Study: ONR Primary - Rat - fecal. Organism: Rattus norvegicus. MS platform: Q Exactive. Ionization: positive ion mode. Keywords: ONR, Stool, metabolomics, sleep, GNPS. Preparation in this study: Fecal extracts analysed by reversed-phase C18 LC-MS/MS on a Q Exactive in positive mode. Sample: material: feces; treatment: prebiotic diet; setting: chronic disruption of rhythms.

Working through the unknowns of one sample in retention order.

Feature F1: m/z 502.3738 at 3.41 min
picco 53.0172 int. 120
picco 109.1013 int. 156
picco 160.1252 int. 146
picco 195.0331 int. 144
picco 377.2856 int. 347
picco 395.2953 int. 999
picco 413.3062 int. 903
Likely formula C27H48O7 ([M+NH4]+, ion C27H52NO7+).

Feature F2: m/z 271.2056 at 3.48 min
picco 70.0564 int. 76
picco 72.0449 int. 144
picco 80.0720 int. 97
picco 81.0703 int. 189 <C6H9+ (loss of C13H18O)>
picco 93.0700 int. 113 <C7H9+ (loss of C12H18O)>
picco 95.0856 int. 208 <C7H11+ (loss of C12H16O)>
picco 109.1014 int. 104 <C8H13+ (loss of C11H14O)>
picco 116.8377 int. 107
picco 133.1011 int. 131 <C10H13+ (loss of C9H14O)>
picco 143.0857 int. 134 <C11H11+ (loss of C8H16O)>
picco 147.1174 int. 453 <C11H15+ (loss of C8H12O)>
picco 183.1171 int. 130 <C14H15+ (loss of C5H12O)>
picco 185.1338 int. 121
picco 225.1637 int. 123 <C17H21+ (loss of C2H6O)>
picco 236.1644 int. 391
picco 243.0764 int. 228
picco 253.1948 int. 358 <C19H25+ (loss of H2O)>
picco 254.1765 int. 367
picco 271.2060 int. 999 <C19H27O+ precursor>
Tentative composition C19H27O+.
Ranked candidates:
  C=C1CCC2(C)CCC3C4CCC(=O)CC4=CCC3C12 as [M+H]+ 10%
  CC12CCC3C(C=CC45CC4CCC35C)C1CCC2=O as [M+H]+ 8%
  androstanedione, CC12CCC3C(CCC4CC(=O)CCC43C)C1CCC2=O as [M+H-H2O]+ 3%
  other 79%

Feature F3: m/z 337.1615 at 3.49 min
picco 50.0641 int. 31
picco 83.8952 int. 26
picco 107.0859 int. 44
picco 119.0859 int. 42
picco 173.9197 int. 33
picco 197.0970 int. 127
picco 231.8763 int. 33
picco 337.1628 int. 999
Formula candidates: C22H25OS+, score 0.09. Small ions: 119.0859 C9H11+, 107.0859 C8H11+.

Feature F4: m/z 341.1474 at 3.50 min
picco 50.9364 int. 29
picco 55.0549 int. 67 <C4H7+>
picco 83.0858 int. 213 <C6H11+>
picco 93.9765 int. 37
picco 107.9469 int. 36
picco 126.0915 int. 638 <C7H12NO+>
picco 127.0948 int. 76
picco 147.0667 int. 37
picco 149.1201 int. 34
picco 217.0715 int. 508 <C10H12NNaO3+•>
picco 280.1899 int. 51
picco 341.1471 int. 999 <C17H22N2NaO4+ precursor>
Tentative composition C17H22N2NaO4+. This scan alone may not settle the call.

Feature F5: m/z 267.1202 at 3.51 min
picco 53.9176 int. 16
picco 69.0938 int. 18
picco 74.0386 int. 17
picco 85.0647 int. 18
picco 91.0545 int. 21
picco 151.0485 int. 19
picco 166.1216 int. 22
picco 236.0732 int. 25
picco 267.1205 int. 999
Tentative composition C12H20NaO5+. Another ion of the same compound would help confirm this.

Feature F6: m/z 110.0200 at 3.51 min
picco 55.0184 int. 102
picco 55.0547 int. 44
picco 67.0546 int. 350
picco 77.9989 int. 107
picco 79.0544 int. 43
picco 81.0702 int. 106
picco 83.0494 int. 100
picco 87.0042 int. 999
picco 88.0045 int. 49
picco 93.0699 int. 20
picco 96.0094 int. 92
Probably not a sample metabolite as such: magnesium adduct ion, MgC2H4N3O+. This scan alone may not settle the call.

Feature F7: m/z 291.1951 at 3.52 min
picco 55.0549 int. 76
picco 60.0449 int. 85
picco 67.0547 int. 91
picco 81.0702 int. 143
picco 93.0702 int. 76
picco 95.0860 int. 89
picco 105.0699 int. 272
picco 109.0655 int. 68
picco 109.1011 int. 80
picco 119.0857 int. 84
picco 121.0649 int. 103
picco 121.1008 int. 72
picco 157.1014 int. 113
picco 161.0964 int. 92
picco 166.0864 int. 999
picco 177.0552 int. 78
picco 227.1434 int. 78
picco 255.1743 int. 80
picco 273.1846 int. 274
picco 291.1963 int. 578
Ion formula C18H27O3+; adduct and structure open.

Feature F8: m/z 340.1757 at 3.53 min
picco 55.0547 int. 122 <C4H7+>
picco 67.8790 int. 66
picco 70.0225 int. 49
picco 83.0858 int. 291 <C6H11+>
picco 107.8886 int. 47
picco 126.0914 int. 999 <C7H12NO+>
picco 148.0737 int. 53
picco 217.0712 int. 99 <C9H13O6+ (loss of C8H13N)>
picco 280.1883 int. 56
picco 299.0573 int. 68
picco 340.1779 int. 128 <C17H26NO6+ precursor>
Tentative composition C17H26NO6+.
